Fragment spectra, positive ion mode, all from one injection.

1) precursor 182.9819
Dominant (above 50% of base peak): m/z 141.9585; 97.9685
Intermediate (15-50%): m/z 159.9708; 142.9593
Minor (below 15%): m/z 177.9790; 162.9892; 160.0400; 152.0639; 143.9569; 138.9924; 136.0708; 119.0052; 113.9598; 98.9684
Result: Likely inorganic or metal-containing ion. Estimated probability 0.80. RT 68 s.

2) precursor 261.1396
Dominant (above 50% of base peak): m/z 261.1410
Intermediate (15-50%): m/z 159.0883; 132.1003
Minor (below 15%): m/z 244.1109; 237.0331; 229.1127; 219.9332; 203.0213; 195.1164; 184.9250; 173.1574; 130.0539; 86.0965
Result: Mass differences fit NH3 to 244.1109, CH4O to 229.1127. Low-mass fragments fit 86.0965 C5H12N+. Commonly read as 86.0965 (leucine or isoleucine immonium), though other structures fit. No formula scored well. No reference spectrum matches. RT 93 s.

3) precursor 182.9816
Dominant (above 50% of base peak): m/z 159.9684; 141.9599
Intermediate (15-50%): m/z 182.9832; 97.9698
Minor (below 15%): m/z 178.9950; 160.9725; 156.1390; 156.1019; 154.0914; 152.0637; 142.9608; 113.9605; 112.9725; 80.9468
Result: Likely inorganic or metal-containing ion. Estimated probability 0.80. RT 95 s.

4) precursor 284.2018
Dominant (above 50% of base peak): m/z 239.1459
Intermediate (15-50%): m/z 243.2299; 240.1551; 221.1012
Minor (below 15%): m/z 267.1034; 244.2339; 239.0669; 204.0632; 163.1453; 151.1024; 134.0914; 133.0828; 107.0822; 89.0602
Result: Mass differences fit C2H7N to 239.1459. No formula scored well. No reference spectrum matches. RT 111 s.

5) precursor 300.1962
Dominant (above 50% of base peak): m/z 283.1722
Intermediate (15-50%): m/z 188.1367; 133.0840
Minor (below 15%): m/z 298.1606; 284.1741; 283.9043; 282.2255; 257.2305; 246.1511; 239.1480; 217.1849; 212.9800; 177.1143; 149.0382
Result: Tentatively Miltirone, CC(C)C1=Cc2ccc3c(c2C(=O)C1=O)CCCC3(C)C (C19H22O2, [M+NH4]+). A better scan would help confirm this. Estimated probability 0.52. RT 116 s.
Possible structures for C19H22O2 [M+NH4]+ (probability): Miltirone, CC(C)C1=Cc2ccc3c(c2C(=O)C1=O)CCCC3(C)C, p=52%; something else, p=48%

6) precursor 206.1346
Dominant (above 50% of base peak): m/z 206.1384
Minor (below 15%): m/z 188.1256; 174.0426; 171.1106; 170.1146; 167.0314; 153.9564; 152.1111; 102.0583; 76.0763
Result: Mass differences fit H2O to 188.1256, 2 H2O to 170.1146. Low-mass fragments fit 76.0763 C3H10NO+. No formula scored well. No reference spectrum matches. RT 131 s.

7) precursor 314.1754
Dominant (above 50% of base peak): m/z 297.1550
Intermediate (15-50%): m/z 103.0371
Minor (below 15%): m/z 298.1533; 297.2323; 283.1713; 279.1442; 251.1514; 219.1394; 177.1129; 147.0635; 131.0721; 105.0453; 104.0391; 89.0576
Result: Composition C19H24NO3+; not identified further. A better scan would help confirm this. Much of the strong signal is not assigned to this ion. RT 131 s.

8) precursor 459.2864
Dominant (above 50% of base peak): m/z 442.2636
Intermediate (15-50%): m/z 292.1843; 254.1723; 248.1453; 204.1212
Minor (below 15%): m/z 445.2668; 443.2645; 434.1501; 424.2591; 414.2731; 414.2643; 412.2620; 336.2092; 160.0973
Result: Mass differences fit CH3NO to 414.2643. Tentative composition C19H43N2O10+. This ion alone may not settle the call. Estimated probability 0.54. RT 150 s.

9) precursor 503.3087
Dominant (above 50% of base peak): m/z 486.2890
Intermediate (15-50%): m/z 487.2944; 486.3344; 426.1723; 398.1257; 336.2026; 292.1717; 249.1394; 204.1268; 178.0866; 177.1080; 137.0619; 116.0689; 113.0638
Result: Tentative composition C22H47O12+. A better scan would help confirm this. Much of the strong signal is not assigned to this ion. RT 159 s.

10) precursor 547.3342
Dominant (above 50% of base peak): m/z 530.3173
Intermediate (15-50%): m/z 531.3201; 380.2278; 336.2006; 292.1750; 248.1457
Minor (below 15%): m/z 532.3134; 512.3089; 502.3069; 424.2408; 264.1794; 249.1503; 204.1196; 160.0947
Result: Tentative composition C24H51O13+. A better scan would help confirm this. Much of the strong signal is not assigned to this ion. RT 163 s.

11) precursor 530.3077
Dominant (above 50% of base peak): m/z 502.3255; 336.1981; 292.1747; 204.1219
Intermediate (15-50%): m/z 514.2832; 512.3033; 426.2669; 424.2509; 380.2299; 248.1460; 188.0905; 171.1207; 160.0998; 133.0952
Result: Low-mass fragments fit 133.0952 C5H13N2O2+. No formula scored well. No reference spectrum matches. RT 164 s.

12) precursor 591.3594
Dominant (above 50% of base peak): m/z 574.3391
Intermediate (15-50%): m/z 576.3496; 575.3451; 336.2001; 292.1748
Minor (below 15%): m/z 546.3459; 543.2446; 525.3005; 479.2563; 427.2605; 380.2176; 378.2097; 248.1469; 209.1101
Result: Tentative composition C26H55O14+. A better scan would help confirm this. RT 169 s.

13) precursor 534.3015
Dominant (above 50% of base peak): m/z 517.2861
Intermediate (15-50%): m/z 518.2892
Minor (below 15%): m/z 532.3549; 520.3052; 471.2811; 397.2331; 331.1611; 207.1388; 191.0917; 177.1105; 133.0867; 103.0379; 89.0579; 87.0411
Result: Low-mass fragments fit 103.0379 C4H7O3+, 89.0579 C4H9O2+. No formula scored well. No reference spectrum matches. RT 170 s.

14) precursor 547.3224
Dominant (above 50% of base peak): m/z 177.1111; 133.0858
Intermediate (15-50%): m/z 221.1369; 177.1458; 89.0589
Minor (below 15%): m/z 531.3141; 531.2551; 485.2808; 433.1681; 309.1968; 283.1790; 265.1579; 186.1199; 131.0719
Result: Low-mass fragments fit 89.0589 C4H9O2+. Commonly read as 89.0589 (polyethylene glycol unit), though other structures fit. No formula scored well. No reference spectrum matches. RT 172 s.

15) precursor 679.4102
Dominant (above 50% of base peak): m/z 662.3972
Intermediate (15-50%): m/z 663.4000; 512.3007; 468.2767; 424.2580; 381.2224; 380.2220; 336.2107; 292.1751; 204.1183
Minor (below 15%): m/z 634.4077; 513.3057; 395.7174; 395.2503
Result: Tentative composition C30H63O16+. A better scan would help confirm this. Much of the strong signal is not assigned to this ion. RT 178 s.

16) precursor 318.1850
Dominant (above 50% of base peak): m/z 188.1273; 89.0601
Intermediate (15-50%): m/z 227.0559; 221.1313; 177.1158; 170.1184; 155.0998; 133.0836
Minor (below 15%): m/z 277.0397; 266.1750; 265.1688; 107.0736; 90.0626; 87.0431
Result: Tentative composition C17H24N3O3+. A better scan would help confirm this. Estimated probability 0.59. RT 180 s.
Possible structures for C17H23N3O3 [M+H]+ (probability): tryptophylisoleucine, CCC(C)C(NC(=O)C(N)Cc1c[nH]c2ccccc12)C(=O)O, p=9%; CC(C)CC(NC(=O)C(N)Cc1c[nH]c2ccccc12)C(=O)O, p=5%; something else, p=86%

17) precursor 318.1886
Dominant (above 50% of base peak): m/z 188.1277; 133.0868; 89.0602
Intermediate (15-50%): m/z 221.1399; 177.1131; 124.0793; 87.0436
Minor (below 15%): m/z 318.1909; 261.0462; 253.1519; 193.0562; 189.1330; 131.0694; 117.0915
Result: Low-mass fragments fit 89.0602 C4H9O2+, 87.0436 C4H7O2+. Commonly read as 89.0602 (polyethylene glycol unit), though other structures fit. Formula candidates: C15H28NO6+ 0.25. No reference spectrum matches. RT 181 s.

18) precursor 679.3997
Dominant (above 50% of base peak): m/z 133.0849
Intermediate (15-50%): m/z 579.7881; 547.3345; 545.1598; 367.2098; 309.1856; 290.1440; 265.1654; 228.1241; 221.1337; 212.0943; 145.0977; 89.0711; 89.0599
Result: Low-mass fragments fit 89.0711 C3H9N2O+, 89.0599 C4H9O2+. Commonly read as 89.0599 (polyethylene glycol unit), though other structures fit. No formula scored well. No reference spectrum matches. RT 186 s.

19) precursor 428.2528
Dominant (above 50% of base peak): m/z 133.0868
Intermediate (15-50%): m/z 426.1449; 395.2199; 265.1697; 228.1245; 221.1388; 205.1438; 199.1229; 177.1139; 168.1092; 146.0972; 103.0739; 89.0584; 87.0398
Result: Low-mass fragments fit 89.0584 C4H9O2+. Commonly read as 89.0584 (polyethylene glycol unit), though other structures fit. No formula scored well. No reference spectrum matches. RT 200 s.

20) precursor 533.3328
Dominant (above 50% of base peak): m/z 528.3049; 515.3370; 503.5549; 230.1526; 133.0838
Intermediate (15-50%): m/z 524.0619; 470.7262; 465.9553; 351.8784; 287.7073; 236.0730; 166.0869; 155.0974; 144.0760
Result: No formula scored well. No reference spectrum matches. RT 211 s.

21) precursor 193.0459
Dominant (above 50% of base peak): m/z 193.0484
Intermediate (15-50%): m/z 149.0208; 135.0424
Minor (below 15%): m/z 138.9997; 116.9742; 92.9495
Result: Tentative composition C8H10NaO4+. Estimated probability 0.51. RT 249 s.

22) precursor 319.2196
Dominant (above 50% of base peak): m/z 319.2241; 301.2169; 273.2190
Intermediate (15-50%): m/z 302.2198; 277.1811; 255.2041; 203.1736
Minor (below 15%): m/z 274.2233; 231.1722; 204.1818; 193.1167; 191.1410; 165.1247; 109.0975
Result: Mass differences fit CH2O2 + H2O to 255.2041. Tentative composition C20H29O3+. The selected precursor is its M+2 isotope peak. RT 256 s.

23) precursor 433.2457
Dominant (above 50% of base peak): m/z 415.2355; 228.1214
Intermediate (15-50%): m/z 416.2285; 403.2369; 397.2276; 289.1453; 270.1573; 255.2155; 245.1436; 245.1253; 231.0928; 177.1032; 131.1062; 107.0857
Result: Mass differences fit H2O to 415.2355, CH2O to 403.2369, 2 H2O to 397.2276. Composition C21H37O9+; not identified further. A better scan would help confirm this. Much of the strong signal is not assigned to this ion. RT 261 s.

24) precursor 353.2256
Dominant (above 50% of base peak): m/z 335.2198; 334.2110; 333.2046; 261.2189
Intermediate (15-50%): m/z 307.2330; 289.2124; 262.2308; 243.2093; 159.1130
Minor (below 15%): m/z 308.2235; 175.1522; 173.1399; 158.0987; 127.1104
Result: Mass differences fit CH2O2 + H2O to 289.2124. Tentative composition C20H31O5+. The selected precursor is its M+2 isotope peak. Estimated probability 0.71. RT 277 s.

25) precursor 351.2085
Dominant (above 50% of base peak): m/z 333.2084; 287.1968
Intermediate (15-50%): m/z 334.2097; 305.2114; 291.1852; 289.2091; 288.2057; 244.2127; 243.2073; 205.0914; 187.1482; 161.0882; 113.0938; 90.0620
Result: Mass differences fit C2H4O2 to 291.1852. Tentative composition C20H29O5+. The selected precursor is its M+2 isotope peak. RT 280 s.

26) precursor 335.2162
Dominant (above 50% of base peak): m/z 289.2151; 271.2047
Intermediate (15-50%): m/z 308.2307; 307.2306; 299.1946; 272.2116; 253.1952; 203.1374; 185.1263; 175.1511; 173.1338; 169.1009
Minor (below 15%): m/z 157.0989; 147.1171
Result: Mass differences fit 2 H2O to 299.1946. Tentative composition C20H29O4+. The selected precursor is its M+2 isotope peak. Estimated probability 0.57. RT 293 s.

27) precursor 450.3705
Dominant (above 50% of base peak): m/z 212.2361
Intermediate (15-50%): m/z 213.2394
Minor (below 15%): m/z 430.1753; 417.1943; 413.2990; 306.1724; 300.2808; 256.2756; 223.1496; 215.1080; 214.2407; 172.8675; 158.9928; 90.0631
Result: Formula candidates: C26H48N3O3+ 0.10. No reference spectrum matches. RT 298 s.

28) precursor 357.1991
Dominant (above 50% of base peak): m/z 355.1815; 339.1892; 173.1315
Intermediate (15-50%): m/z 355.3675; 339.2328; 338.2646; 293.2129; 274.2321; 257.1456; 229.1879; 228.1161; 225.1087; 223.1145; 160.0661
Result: Mass differences fit H2O to 339.1892. Tentative composition C20H30NaO4+. A better scan would help confirm this. RT 304 s.

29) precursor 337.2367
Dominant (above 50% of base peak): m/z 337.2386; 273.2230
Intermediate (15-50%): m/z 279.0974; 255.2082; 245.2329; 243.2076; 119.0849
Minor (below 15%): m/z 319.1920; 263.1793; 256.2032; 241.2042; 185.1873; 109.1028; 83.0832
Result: Mass differences fit CH2O2 + H2O to 273.2230. Composition C20H33O4+; not identified further. RT 307 s.

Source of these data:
Sample origin: Homo sapiens
Mass spectrometer: maXis
Preparation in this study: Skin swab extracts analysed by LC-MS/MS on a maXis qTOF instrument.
Material: skin swab extract
Dataset: skin swabs
Tags: skin swabs, lesions
